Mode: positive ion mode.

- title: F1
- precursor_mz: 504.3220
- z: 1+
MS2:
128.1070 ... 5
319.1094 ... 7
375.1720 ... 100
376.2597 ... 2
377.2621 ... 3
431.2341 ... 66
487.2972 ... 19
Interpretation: Tentative composition C29H47NO4P+. RT 472 s.
Possible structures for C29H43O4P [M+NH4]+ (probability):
CC(C)(C)c1cc2c(c(C(C)(C)C)c1)OP(=O)(O)Oc1c(cc(C(C)(C)C)cc1C(C)(C)C)C2: 47%
none of these: 53%
Peak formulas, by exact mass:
319.1094: C17H20O4P+
375.1720: C21H28O4P+
431.2341: C25H36O4P+ loss of C4H11N
487.2972: C29H44O4P+ loss of NH3

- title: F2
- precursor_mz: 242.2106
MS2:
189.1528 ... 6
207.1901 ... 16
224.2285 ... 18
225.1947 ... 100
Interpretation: Composition C14H28NO2+; not identified further. Much of the strong signal is not assigned to this ion. RT 475 s.

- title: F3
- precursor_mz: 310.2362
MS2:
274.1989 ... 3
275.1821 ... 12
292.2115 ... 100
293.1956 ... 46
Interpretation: Composition C18H32NO3+; not identified further. A better scan would help confirm this. Much of the strong signal is not assigned to this ion. RT 477 s.

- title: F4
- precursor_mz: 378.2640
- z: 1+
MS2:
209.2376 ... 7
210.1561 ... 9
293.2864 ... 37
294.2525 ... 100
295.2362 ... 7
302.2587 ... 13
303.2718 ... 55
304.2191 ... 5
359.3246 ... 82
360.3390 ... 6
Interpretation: Tentative composition C23H32N5+. Another ion of the same compound would help confirm this. RT 480 s.

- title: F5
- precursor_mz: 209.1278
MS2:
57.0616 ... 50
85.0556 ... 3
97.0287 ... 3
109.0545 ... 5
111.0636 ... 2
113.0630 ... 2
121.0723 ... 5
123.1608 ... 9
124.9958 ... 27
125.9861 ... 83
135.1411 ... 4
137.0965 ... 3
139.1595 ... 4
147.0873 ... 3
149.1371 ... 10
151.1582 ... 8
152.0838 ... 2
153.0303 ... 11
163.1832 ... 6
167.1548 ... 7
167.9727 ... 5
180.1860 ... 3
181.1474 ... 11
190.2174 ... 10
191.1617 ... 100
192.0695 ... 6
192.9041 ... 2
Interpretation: Composition C11H17N2O2+; not identified further. A better scan would help confirm this. Much of the strong signal is not assigned to this ion. RT 482 s.

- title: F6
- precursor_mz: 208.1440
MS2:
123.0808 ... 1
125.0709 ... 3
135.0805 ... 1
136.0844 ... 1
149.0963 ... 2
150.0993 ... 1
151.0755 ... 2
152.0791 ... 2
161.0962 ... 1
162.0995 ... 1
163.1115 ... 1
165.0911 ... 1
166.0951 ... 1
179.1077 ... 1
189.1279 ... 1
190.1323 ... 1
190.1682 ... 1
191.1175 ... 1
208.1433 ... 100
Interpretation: Ion C11H18N3O+, likely [M+H]+ of C11H17N3O; structure open. RT 485 s.

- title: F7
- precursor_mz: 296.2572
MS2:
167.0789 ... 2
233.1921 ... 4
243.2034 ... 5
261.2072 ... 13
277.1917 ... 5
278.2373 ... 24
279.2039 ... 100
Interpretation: Tentative composition C18H34NO2+. Much of the strong signal is not assigned to this ion. RT 487 s.

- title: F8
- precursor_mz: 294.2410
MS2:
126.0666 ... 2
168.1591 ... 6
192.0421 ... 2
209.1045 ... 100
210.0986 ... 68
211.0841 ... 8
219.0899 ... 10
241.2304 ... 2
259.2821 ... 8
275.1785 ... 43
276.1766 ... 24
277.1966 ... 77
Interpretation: Tentative composition C18H32NO2+. Much of the strong signal is not assigned to this ion. RT 497 s.

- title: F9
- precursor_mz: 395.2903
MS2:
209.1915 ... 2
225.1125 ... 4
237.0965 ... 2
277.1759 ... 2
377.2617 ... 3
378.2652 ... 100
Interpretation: Tentative composition C23H35N6+. A better scan would help confirm this. RT 500 s.
Peak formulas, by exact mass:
378.2652: C23H32N5+ loss of NH3

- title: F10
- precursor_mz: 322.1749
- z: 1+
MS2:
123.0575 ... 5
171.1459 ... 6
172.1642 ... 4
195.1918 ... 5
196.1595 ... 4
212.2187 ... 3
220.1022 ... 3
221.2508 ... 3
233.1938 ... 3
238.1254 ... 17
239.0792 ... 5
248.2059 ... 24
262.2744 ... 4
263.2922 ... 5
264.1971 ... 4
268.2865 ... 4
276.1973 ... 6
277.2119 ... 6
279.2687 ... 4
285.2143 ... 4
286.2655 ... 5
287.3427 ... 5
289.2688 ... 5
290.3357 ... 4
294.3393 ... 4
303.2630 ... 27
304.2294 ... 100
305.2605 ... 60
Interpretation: Tentative composition C16H24N3O4+. A better scan would help confirm this. Much of the strong signal is not assigned to this ion. RT 506 s.

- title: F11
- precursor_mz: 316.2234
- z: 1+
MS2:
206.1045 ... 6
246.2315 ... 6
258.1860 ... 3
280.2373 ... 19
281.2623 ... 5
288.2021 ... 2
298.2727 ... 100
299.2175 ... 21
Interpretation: Composition C18H31NNaO2+; not identified further. Another ion of the same compound would help confirm this. Much of the strong signal is not assigned to this ion. RT 509 s.

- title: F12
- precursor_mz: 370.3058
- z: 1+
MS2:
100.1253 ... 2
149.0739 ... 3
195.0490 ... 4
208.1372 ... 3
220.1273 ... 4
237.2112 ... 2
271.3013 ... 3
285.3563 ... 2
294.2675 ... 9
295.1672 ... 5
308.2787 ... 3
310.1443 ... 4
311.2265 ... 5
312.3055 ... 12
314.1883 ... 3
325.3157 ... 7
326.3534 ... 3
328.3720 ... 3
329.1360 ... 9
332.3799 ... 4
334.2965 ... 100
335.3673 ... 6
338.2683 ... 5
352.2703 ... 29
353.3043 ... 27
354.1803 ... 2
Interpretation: Tentative composition C20H40N3O3+. A better scan would help confirm this. Much of the strong signal is not assigned to this ion. RT 510 s.

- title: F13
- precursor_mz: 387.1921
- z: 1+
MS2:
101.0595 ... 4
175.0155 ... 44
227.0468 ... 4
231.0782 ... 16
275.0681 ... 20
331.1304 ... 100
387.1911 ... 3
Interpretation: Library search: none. Formula candidates: C19H32O6P+ (100% of fragment height). Precursor loses C4H8 to 331.1304. RT 510 s.

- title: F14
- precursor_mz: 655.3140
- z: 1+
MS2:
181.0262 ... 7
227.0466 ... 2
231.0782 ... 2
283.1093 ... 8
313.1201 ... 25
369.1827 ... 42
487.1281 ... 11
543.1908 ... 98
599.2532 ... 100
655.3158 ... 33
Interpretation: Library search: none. Formula candidates: C40H44N2NaO5+ (100% of fragment height). Precursor loses C4H8 to 599.2532. RT 516 s.

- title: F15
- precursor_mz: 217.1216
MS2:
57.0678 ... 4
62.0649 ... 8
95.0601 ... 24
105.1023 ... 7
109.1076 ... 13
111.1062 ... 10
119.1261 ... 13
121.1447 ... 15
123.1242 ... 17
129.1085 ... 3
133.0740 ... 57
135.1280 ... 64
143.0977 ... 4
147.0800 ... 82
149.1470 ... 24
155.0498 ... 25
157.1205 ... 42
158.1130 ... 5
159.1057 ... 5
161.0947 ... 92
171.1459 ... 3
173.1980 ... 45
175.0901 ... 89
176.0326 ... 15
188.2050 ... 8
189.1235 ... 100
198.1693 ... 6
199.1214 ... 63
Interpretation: Composition C14H17O2+; not identified further. A better scan would help confirm this. Much of the strong signal is not assigned to this ion. RT 518 s.

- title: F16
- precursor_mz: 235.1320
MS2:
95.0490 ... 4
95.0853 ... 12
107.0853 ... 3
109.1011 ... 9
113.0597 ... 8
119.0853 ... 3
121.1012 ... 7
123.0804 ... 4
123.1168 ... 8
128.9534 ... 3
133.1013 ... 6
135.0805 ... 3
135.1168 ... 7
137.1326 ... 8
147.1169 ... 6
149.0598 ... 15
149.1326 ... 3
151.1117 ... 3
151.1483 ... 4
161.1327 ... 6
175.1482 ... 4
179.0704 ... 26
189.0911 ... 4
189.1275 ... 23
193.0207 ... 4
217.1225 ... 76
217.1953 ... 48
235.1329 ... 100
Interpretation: Ion C14H19O3+, likely [M+H]+ of C14H18O3; structure open. RT 520 s.
Peak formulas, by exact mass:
95.0490: C6H7O+
95.0853: C7H11+
109.1011: C8H13+
113.0597: C6H9O2+
119.0853: C9H11+
121.1012: C9H13+
123.0804: C8H11O+
123.1168: C9H15+
133.1013: C10H13+
135.0805: C9H11O+
135.1168: C10H15+
137.1326: C10H17+ loss of C4H2O3
147.1169: C11H15+ loss of C3H4O3
149.0598: C9H9O2+ loss of C5H10O
149.1326: C11H17+ loss of C3H2O3
151.1483: C11H19+ loss of C3O3
161.1327: C12H17+ loss of C2H2O3
179.0704: C10H11O3+ loss of C4H8
189.0911: C12H13O2+ loss of C2H6O
189.1275: C13H17O+ loss of CH2O2
217.1225: C14H17O2+ loss of H2O
235.1329: C14H19O3+ precursor

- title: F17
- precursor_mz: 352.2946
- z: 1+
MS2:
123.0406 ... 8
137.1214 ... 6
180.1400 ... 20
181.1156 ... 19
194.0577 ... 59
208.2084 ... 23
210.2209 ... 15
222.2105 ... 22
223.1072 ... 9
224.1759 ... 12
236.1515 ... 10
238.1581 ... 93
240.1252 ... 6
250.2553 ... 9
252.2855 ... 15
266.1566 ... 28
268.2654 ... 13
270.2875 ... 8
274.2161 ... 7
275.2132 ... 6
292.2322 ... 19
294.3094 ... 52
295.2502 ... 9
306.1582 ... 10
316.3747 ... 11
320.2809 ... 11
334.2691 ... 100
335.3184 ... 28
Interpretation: Tentative composition C20H38N3O2+. A better scan would help confirm this. Much of the strong signal is not assigned to this ion. RT 523 s.

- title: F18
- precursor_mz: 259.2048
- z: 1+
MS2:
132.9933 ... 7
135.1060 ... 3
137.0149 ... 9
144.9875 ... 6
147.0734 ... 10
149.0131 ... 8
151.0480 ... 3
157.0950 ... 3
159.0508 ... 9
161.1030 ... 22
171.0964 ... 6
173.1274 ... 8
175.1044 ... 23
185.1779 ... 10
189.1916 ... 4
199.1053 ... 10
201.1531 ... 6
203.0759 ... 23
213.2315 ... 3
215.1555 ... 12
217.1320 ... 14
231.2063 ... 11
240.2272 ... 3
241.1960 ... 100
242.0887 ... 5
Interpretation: Composition C18H27O+; not identified further. Much of the strong signal is not assigned to this ion. RT 524 s.

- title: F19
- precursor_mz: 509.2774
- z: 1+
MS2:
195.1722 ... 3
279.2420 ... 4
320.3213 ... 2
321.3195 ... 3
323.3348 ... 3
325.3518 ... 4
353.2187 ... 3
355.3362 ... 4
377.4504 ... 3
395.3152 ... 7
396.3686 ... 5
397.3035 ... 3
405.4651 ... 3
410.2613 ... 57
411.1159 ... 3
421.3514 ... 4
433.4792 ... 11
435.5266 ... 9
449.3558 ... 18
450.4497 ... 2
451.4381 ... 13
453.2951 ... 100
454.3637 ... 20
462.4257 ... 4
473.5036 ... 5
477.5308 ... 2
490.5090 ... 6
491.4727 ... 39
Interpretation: Composition C29H43NaO4P+; not identified further. Another ion of the same compound would help confirm this. RT 526 s.

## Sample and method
Organism: Homo sapiens
Instrument: LTQ Orbitrap Velos
Treatment: MERS-CoV expressing RFP infection
Time: 18 hours
Method: lipidomics, positive mode
Material: Calu-3 2B4 cells
Project: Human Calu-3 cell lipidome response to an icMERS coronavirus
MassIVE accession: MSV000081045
